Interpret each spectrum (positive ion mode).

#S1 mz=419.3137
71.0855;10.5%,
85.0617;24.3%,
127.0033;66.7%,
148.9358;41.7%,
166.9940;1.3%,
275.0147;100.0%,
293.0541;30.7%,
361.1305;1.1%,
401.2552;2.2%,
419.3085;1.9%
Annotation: Small ions: 127.0033 C5H3O4+, 71.0855 C5H11+. Formula: undetermined. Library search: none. Retention time: 23.6 min.

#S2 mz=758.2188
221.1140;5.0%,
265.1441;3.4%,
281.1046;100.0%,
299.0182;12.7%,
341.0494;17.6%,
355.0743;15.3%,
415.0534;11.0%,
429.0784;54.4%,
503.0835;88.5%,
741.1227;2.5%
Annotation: Reads as siloxane background ion. A better scan would help confirm this. Retention time: 22.5 min.

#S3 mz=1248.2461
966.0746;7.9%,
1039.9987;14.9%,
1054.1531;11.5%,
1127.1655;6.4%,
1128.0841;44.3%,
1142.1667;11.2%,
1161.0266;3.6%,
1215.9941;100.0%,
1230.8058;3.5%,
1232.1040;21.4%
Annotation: Composition C80H163N2O6+; not identified further. This ion alone may not settle the call. Much of the strong signal is not assigned to this ion. Retention time: 24.7 min.

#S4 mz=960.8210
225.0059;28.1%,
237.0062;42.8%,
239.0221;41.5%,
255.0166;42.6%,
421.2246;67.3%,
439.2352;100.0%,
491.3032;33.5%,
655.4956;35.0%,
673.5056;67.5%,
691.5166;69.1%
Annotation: Formula: undetermined. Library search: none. Retention time: 27.6 min.

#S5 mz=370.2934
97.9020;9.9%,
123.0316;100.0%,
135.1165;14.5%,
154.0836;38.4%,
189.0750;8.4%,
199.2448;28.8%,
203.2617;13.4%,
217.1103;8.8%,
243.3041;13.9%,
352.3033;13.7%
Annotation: Small ions: 135.1165 C10H15+. Formula: undetermined. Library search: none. Retention time: 21.9 min.

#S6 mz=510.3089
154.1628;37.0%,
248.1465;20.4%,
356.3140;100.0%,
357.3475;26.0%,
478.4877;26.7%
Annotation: Composition C33H40N3O2+; not identified further. A better scan would help confirm this. Retention time: 22.3 min.

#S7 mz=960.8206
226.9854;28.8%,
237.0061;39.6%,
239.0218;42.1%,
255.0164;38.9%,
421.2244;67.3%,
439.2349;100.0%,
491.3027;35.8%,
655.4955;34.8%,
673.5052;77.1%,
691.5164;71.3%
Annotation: Formula: undetermined. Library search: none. Retention time: 28.2 min.

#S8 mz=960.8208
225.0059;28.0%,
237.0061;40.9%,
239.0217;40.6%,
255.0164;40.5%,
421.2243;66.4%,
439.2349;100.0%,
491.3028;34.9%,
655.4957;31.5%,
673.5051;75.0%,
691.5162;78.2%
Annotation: Tentative composition C57H111NNaO8+. This ion alone may not settle the call. Retention time: 28.6 min.

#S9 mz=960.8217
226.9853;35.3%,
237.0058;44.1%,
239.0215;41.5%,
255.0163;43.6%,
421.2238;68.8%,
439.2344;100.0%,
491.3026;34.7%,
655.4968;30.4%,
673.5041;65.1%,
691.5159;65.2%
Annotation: Formula: undetermined. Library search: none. Retention time: 29.3 min.

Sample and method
Instrument: LTQ Velos ETD
Run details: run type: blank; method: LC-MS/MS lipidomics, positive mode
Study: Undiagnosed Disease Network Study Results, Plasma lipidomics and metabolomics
